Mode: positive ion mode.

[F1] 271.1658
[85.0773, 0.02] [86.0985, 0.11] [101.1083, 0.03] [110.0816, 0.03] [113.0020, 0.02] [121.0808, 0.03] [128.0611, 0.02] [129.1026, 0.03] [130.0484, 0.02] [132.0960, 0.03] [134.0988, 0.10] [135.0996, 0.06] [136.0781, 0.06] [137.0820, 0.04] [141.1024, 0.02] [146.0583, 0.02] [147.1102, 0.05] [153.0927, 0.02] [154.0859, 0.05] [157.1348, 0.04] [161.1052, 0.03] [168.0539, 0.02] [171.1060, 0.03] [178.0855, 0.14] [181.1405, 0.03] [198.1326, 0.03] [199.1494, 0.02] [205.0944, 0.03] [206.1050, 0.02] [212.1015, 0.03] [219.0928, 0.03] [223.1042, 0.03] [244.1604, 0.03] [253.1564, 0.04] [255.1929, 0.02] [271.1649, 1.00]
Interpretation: Precursor loses H2O to 253.1564. Low-mass fragments fit 157.1348 C8H17N2O+, 101.1083 C5H13N2+, 85.0773 C4H9N2+. It comes off at 1.7 min.

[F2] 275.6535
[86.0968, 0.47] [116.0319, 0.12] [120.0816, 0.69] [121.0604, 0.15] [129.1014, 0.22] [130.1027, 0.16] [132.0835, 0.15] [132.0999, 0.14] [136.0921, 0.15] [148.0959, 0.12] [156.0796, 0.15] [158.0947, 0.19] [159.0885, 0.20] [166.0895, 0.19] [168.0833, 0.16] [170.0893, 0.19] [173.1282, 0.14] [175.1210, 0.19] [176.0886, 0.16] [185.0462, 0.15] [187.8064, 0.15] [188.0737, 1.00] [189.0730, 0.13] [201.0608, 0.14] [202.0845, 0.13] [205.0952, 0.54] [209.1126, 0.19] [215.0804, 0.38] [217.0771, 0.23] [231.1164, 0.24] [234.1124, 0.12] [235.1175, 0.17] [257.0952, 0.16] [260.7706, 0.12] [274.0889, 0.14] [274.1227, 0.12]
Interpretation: Unassigned. It comes off at 1.7 min.

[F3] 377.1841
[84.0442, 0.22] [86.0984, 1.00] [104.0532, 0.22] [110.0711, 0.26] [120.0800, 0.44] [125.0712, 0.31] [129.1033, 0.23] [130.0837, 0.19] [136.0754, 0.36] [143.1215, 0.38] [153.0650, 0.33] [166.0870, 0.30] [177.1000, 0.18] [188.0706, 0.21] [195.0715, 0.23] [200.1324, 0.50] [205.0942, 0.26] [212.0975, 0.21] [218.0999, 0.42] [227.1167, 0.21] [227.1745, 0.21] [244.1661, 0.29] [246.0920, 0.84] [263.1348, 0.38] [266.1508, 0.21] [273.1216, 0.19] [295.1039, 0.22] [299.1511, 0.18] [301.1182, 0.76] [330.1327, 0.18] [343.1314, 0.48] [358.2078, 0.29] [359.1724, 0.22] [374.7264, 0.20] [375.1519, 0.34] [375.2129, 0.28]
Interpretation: Precursor loses H2O to 359.1724. Low-mass fragments fit 129.1033 C6H13N2O+, 84.0442 C4H6NO+. Commonly read as 84.0442 (glutamate or glutamine fragment), though other structures fit. It comes off at 1.9 min.

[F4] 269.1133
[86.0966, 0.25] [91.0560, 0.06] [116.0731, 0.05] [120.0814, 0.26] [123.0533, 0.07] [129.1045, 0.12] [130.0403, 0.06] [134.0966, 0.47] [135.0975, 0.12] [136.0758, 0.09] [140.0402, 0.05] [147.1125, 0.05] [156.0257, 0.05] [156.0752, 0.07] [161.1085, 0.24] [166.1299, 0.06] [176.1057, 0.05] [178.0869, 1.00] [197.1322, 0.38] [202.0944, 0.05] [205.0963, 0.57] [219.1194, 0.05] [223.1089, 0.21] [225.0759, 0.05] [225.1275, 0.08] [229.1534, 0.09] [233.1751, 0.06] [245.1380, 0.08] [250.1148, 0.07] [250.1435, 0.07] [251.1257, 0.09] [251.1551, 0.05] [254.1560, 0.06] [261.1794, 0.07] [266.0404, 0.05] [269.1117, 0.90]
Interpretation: Precursor loses CH2O2 to 223.1089, CH2O2 + H2O to 205.0963. Ion C12H17N2O5+, likely [M+H]+ of C12H16N2O5; structure open. It comes off at 1.8 min.

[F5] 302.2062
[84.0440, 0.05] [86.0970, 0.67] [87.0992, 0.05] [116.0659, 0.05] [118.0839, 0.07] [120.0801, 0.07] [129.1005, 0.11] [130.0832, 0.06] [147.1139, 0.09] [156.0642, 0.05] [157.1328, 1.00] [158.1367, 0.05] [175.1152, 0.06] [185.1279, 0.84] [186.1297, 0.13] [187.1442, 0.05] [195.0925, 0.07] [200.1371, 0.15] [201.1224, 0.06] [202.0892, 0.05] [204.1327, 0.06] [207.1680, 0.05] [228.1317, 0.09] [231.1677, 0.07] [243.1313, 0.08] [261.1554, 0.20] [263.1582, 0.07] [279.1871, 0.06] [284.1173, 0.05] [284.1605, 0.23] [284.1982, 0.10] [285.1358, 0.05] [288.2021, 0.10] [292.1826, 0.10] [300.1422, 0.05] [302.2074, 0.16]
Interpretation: Ion C14H28N3O4+, likely [M+H]+ of C14H27N3O4; structure open. A better scan would help confirm this. It comes off at 1.8 min.
Possible structures for C14H27N3O4 [M+H]+ (probability): Ala-Leu-Val, CC(C)CC(NC(=O)C(C)N)C(=O)NC(C(=O)O)C(C)C, p=16%; Ala-Ile-Val, CCC(C)C(NC(=O)C(C)N)C(=O)NC(C(=O)O)C(C)C, p=8%; Ala-Val-Leu, CC(C)CC(NC(=O)C(NC(=O)C(C)N)C(C)C)C(=O)O, p=3%; not listed, p=73%

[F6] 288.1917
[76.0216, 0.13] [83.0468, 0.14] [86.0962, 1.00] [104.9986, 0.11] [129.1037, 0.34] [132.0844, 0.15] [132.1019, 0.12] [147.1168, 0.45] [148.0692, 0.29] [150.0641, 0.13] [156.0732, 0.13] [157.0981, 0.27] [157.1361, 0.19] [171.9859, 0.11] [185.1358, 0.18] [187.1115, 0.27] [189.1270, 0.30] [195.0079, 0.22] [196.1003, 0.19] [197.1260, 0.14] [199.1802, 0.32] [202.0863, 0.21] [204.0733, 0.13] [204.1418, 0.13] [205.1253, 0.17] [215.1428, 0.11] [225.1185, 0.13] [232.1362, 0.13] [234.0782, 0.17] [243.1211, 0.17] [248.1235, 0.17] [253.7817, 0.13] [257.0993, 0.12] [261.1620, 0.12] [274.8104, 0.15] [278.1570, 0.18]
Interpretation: Tentative composition C13H26N3O4+. A better scan would help confirm this. It comes off at 1.9 min.

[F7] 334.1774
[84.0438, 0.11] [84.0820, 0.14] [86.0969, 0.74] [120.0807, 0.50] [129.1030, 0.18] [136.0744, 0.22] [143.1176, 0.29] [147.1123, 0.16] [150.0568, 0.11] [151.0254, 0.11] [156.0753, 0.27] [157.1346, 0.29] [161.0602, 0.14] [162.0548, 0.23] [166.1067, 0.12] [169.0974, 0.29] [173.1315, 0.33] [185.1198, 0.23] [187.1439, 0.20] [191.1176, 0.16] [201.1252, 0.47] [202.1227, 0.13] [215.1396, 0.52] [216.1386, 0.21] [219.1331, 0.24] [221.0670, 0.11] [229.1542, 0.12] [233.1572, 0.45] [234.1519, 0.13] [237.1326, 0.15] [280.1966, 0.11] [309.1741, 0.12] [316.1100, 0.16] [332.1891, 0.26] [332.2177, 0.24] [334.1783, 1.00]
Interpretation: Tentative composition C14H28N3O4S+. This spectrum alone may not be enough to confirm it. It comes off at 1.9 min.

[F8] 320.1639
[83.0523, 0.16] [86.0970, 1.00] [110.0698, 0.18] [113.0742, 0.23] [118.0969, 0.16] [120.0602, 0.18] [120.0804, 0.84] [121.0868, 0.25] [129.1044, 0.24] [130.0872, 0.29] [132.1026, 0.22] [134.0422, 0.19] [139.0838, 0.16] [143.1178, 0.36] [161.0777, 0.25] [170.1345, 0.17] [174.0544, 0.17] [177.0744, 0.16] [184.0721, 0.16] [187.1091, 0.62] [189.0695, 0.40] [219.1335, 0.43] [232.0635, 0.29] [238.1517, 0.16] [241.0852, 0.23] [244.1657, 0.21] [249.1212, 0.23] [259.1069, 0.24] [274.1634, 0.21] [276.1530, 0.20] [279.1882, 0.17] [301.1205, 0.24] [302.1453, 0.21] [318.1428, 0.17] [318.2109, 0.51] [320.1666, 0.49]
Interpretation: Low-mass fragments fit 130.0872 C6H12NO2+, 118.0969 C4H12N3O+, 86.0970 C5H12N+. It comes off at 1.9 min.

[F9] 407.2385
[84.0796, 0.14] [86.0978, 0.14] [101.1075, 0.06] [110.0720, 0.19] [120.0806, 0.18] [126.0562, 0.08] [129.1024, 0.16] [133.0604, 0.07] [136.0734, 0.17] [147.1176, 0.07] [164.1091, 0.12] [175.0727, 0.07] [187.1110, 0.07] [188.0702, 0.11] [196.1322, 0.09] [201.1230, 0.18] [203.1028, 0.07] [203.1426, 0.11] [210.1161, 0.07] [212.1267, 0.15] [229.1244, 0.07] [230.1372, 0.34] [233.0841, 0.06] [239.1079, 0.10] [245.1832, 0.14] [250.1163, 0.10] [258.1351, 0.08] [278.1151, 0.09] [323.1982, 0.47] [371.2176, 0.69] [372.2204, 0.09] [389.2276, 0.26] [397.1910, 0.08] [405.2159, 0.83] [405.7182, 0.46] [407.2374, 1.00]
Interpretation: Precursor loses H2O to 389.2276, 2 H2O to 371.2176. Low-mass fragments fit 147.1176 C11H15+, 126.0562 C6H8NO2+, 120.0806 C8H10N+, 86.0978 C5H12N+, 84.0796 C5H10N+. Commonly read as 120.0806 (phenylalanine immonium), 86.0978 (leucine or isoleucine immonium), 84.0796 (lysine or pipecolate immonium), though other structures fit. It comes off at 1.9 min.

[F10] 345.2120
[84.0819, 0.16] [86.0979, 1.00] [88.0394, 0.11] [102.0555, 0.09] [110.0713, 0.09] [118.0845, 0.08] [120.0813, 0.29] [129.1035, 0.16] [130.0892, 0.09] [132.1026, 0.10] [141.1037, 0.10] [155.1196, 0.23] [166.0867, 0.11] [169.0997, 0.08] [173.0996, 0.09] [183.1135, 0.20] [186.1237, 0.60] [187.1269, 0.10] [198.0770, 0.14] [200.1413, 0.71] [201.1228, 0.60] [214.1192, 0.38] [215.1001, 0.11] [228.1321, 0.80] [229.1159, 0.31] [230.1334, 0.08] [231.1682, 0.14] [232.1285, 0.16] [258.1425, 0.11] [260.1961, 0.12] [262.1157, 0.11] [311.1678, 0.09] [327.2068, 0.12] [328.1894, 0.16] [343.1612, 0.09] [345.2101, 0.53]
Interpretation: Low-mass fragments fit 141.1037 C7H13N2O+, 129.1035 C6H13N2O+, 120.0813 C8H10N+, 88.0394 C3H6NO2+, 84.0819 C5H10N+. Commonly read as 120.0813 (phenylalanine immonium), 84.0819 (lysine or pipecolate immonium), though other structures fit. It comes off at 1.8 min.

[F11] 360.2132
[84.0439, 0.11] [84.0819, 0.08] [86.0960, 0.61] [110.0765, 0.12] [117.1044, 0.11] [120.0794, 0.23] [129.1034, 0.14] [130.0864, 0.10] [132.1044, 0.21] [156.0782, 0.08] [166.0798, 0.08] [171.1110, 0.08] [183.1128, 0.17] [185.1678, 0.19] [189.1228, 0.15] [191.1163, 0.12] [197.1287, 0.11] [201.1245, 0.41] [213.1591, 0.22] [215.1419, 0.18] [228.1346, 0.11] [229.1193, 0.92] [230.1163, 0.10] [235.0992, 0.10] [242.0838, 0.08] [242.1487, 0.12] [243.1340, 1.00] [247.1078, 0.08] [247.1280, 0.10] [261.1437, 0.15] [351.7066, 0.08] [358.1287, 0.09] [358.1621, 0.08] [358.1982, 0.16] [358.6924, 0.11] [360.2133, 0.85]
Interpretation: Ion C16H30N3O6+, likely [M+H]+ of C16H29N3O6; structure open. It comes off at 1.9 min.

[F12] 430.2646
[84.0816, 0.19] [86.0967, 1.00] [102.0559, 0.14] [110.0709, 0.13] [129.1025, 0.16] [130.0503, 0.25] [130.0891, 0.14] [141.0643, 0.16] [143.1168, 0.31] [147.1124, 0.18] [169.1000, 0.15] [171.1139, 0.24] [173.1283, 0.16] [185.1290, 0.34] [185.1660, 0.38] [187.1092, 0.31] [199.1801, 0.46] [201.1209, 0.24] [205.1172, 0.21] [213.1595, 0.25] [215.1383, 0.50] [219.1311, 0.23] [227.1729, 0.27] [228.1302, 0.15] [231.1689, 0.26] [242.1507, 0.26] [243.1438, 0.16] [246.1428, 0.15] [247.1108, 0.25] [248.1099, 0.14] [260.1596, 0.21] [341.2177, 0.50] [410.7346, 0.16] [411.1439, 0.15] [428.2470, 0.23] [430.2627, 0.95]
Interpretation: Low-mass fragments fit 147.1124 C6H15N2O2+, 130.0503 C5H8NO3+, 102.0559 C4H8NO2+, 86.0967 C5H12N+, 84.0816 C5H10N+. Commonly read as 86.0967 (leucine or isoleucine immonium), 84.0816 (lysine or pipecolate immonium), though other structures fit. It comes off at 1.9 min.

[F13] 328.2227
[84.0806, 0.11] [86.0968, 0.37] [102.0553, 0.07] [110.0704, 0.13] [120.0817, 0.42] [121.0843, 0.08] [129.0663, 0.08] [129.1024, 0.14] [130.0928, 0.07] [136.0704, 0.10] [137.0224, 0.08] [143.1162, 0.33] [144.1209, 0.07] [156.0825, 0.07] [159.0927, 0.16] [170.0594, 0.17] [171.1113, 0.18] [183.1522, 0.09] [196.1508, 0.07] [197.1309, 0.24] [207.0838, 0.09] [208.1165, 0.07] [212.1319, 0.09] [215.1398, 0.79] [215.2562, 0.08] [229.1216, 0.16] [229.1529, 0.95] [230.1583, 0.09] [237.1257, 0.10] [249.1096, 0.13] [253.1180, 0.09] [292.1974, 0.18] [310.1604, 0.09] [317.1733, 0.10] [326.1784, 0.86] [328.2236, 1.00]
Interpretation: Tentative composition C16H30N3O4+. A better scan would help confirm this. It comes off at 1.9 min.
Possible structures for C16H29N3O4 [M+H]+ (probability): Ile-Pro-Val, CCC(C)C(N)C(=O)N1CCCC1C(=O)NC(C(=O)O)C(C)C, p=27%; Leu-Pro-Val, CC(C)CC(N)C(=O)N1CCCC1C(=O)NC(C(=O)O)C(C)C, p=4%; not listed, p=69%

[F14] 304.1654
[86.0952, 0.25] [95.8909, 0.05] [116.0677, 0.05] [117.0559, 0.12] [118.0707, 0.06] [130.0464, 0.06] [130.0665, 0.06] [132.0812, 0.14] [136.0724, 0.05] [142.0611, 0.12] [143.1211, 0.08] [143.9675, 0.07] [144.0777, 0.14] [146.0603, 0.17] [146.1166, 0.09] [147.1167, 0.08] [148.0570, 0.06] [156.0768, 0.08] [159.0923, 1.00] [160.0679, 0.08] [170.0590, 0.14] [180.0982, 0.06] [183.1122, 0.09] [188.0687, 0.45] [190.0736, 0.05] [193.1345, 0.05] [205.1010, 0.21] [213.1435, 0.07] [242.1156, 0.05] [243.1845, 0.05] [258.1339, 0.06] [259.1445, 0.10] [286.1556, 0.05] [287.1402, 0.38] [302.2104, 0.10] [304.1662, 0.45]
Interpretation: Precursor loses NH3 to 287.1402, CH3NO to 259.1445. Likely Val-trp, CC(C)C(N)C(=O)NC(Cc1c[nH]c2ccccc12)C(=O)O or a close isomer (C16H21N3O3, [M+H]+). Likely class: Carboxylic acids and derivatives. It comes off at 2.0 min.
Possible structures for C16H21N3O3 [M+H]+ (probability): Val-trp, CC(C)C(N)C(=O)NC(Cc1c[nH]c2ccccc12)C(=O)O, p=27%; tryptophylvaline, CC(C)C(NC(=O)C(N)Cc1c[nH]c2ccccc12)C(=O)O, p=15%; 2-(2-aminopentanoylamino)-3-(1H-indol-3-yl)propanoic acid, CCCC(N)C(=O)NC(Cc1c[nH]c2ccccc12)C(=O)O, p=4%; not listed, p=54%

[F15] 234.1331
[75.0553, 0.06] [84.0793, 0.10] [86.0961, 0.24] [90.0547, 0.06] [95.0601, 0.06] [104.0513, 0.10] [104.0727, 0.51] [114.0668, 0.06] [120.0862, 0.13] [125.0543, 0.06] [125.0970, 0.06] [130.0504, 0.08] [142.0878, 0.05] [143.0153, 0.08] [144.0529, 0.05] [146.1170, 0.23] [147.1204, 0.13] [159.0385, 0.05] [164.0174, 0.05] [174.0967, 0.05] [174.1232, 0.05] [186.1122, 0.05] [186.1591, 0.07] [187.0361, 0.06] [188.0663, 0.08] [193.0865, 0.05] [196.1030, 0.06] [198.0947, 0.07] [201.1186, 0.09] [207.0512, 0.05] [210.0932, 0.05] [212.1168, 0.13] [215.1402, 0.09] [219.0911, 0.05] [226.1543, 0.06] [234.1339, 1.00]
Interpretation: Ion formula C10H20NO5+; adduct and structure open. A better scan would help confirm this. It comes off at 1.8 min.

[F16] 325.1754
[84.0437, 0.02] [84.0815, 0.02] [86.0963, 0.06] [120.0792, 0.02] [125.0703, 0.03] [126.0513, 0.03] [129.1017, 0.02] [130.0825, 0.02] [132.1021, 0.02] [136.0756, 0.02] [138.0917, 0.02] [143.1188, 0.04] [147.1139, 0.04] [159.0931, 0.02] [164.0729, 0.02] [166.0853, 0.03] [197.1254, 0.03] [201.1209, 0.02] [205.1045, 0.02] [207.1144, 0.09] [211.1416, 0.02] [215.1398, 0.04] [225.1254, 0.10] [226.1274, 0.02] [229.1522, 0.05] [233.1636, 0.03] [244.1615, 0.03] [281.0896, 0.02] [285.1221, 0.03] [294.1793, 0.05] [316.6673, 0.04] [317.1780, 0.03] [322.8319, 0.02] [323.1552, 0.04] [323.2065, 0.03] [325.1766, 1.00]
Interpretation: Low-mass fragments fit 143.1188 C7H15N2O+, 86.0963 C5H12N+, 84.0815 C5H10N+. Commonly read as 86.0963 (leucine or isoleucine immonium), 84.0815 (lysine or pipecolate immonium), though other structures fit. Formula candidates: C16H25N2O5+ 0.14. It comes off at 1.9 min.

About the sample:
Sample origin: Mus musculus
Mass spectrometer: Bruker impact HD (Q-TOF)
Preparation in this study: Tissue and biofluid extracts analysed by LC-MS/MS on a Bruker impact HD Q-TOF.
Treatment: poly(I:C) (maternal immune stimulation)
Time: embryonic day 17.5
Data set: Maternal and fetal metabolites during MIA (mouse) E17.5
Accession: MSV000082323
